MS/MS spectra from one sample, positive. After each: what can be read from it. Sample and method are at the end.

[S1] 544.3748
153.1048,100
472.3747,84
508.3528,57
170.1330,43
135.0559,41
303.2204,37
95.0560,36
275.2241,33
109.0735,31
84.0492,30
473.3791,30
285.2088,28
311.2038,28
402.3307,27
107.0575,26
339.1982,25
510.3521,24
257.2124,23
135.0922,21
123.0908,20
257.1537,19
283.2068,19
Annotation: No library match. Formula: undetermined. Mass differences fit 2 H2O to 508.3528. Fragments with one fitting formula: 135.0922 C8H11N2+. Retention 3.3 min.

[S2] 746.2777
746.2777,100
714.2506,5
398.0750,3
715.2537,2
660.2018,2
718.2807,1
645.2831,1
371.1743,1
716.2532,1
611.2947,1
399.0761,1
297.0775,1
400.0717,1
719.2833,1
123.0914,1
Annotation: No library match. Formula: undetermined. Mass differences fit CO to 718.2807, CH4O to 714.2506. Fragments with one fitting formula: 123.0914 C7H11N2+. Retention 3.3 min.

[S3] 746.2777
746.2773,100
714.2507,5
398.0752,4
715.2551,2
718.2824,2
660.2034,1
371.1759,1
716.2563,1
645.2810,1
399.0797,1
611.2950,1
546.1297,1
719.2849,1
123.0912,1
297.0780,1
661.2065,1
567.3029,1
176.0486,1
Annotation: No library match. Formula: undetermined. Mass differences fit CO to 718.2824, CH4O to 714.2507. Fragments with one fitting formula: 123.0912 C7H11N2+. Retention 3.4 min.

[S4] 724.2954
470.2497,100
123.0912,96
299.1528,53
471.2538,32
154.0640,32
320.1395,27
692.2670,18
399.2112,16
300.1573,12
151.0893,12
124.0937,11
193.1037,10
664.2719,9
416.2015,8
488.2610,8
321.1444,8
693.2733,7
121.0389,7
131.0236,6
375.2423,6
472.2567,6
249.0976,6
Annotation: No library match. Formula: undetermined. Mass differences fit CH4O to 692.2670. Fragments with one fitting formula: 123.0912 C7H11N2+. Retention 3.4 min.

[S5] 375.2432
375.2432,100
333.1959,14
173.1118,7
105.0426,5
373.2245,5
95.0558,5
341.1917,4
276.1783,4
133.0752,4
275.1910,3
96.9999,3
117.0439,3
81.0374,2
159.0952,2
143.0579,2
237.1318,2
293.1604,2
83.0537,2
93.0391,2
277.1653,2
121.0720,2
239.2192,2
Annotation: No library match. Formula: undetermined. Mass differences fit C3H6 to 333.1959. Retention 3.4 min.

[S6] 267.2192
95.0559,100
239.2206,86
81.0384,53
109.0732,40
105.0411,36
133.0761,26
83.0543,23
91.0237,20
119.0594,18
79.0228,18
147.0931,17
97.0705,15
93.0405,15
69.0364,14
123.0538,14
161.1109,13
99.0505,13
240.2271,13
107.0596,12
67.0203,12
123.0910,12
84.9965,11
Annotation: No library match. Formula: undetermined. Retention 3.5 min.

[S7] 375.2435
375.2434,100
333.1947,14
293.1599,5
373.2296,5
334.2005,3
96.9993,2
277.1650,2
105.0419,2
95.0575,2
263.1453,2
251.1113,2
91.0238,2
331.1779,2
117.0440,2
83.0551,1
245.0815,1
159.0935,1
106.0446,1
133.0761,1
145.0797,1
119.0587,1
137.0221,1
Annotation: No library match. Formula: undetermined. Mass differences fit C3H6 to 333.1947. Fragments with one fitting formula: 133.0761 C8H9N2+. Retention 3.5 min.

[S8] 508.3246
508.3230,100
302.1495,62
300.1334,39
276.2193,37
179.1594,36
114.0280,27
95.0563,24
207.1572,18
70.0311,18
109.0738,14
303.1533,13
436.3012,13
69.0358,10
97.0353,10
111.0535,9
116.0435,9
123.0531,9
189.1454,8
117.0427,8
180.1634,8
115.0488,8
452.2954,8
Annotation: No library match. Formula: undetermined. Retention 3.6 min.

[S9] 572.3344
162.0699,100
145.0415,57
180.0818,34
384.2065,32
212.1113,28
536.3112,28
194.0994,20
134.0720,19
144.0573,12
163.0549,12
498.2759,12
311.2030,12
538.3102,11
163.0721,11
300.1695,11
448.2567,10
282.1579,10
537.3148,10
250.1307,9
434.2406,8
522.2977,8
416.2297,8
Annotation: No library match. Formula: undetermined. Mass differences fit 2 H2O to 536.3112. Retention 3.6 min.

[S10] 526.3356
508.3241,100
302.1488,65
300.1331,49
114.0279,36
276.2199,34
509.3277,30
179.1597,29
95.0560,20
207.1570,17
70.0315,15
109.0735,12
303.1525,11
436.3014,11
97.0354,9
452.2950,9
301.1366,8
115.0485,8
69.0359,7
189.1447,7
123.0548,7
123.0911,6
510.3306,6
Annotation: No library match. Formula: undetermined. Mass differences fit H2O to 508.3241. Fragments with one fitting formula: 123.0911 C7H11N2+. Retention 3.7 min.

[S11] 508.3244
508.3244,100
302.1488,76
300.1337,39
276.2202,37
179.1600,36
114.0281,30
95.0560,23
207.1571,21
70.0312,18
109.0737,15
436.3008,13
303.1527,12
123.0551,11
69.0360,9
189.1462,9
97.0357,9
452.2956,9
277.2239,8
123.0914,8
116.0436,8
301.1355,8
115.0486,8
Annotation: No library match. Formula: undetermined. Fragments with one fitting formula: 123.0914 C7H11N2+, 123.0551 C6H7N2O+. Retention 3.7 min.

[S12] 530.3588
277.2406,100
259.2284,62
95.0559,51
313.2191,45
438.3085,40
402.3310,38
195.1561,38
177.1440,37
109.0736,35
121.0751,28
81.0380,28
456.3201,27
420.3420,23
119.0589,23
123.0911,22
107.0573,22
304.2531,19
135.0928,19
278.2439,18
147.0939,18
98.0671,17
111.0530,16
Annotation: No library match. Formula: undetermined. Fragments with one fitting formula: 123.0911 C7H11N2+. Retention 3.8 min.

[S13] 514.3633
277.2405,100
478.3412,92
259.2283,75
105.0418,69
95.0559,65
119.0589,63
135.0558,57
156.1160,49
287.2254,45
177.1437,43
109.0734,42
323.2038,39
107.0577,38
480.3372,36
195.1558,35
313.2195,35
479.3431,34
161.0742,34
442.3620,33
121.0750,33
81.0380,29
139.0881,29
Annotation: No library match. Formula: undetermined. Mass differences fit 2 H2O to 478.3412. Retention 3.8 min.

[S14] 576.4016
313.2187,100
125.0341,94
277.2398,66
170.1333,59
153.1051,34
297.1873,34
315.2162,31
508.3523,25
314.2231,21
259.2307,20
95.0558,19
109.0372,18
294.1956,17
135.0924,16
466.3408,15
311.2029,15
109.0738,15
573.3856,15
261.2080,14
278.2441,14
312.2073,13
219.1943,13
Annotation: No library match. Formula: undetermined. Fragments with one fitting formula: 125.0341 C5H5N2O2+. Retention 3.8 min.

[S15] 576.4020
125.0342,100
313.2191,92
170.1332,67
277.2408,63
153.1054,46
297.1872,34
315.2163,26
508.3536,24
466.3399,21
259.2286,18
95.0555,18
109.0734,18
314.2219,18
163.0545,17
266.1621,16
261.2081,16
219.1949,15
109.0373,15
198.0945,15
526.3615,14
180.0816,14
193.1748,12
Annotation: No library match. Formula: undetermined. Fragments with one fitting formula: 125.0342 C5H5N2O2+. Retention 3.8 min.

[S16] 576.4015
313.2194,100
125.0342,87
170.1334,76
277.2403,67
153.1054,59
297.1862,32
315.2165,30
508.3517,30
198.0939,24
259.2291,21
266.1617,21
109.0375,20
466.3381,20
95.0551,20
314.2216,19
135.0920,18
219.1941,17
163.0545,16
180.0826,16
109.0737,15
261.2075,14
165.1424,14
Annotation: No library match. Formula: undetermined. Fragments with one fitting formula: 135.0920 C8H11N2+, 125.0342 C5H5N2O2+. Retention 3.8 min.

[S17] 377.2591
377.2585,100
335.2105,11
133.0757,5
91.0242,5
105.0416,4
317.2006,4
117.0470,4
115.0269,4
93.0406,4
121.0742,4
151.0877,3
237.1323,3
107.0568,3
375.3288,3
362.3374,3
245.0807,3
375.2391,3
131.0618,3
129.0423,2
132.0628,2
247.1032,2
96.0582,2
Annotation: Ion formula probably C25H33N2O+. Retention 3.9 min.

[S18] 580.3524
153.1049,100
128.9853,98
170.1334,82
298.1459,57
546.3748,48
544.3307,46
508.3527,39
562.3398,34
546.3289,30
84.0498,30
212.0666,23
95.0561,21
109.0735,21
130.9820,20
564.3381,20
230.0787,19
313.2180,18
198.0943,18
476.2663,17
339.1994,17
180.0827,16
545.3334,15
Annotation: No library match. Formula: undetermined. Mass differences fit H2O to 562.3398, 2 H2O to 544.3307. Retention 3.9 min.

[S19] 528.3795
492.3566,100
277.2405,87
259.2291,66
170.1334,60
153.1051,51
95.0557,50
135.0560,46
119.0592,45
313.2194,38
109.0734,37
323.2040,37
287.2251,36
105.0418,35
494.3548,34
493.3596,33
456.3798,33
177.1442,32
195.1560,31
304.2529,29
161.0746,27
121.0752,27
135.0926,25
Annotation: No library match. Formula: undetermined. Mass differences fit 2 H2O to 492.3566. Retention 4.0 min.

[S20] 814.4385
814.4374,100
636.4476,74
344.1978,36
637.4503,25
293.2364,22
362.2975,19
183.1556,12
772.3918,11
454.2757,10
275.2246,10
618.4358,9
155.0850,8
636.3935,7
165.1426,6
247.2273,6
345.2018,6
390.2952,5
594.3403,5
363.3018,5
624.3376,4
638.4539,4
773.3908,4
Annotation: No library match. Formula: undetermined. Mass differences fit C3H6 to 772.3918. Fragments with one fitting formula: 155.0850 C12H11+. Retention 4.0 min.

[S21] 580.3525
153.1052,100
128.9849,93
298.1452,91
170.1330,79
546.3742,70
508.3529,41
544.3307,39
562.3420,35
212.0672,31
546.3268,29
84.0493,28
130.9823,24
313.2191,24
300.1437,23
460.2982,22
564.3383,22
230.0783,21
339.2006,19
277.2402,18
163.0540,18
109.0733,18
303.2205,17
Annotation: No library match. Formula: undetermined. Mass differences fit H2O to 562.3420, 2 H2O to 544.3307. Retention 4.0 min.

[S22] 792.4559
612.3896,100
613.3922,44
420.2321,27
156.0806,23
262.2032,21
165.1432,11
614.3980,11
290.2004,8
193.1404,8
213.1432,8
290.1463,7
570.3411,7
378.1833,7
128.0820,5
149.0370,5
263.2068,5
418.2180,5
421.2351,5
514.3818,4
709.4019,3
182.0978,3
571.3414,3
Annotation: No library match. Formula: undetermined. Mass differences fit C6H12O6 to 612.3896. Fragments with one fitting formula: 156.0806 C11H10N+, 128.0820 C5H10N3O+. Retention 4.0 min.

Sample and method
Sample origin: Moorena bouillonii
Acquired on: impact HD
Study design: Crude extracts of field-collected -cultured Moorena bouillonii and related Lyngbya cyanobacteria from many tropical sites were profiled by LC-MS/MS for molecular networking. Samples include QC and analysis blanks; sites include shrimp-associated and non-associated collections.
Setting: Guam
Extract: dichloromethane-methanol (2:1)
Material: cyanobacterial biomass
Latitude and longitude as deposited: 13.45 N, 144.66 E
Shrimp association: nonshrimp
Dataset: Moorena bouillonii extracts
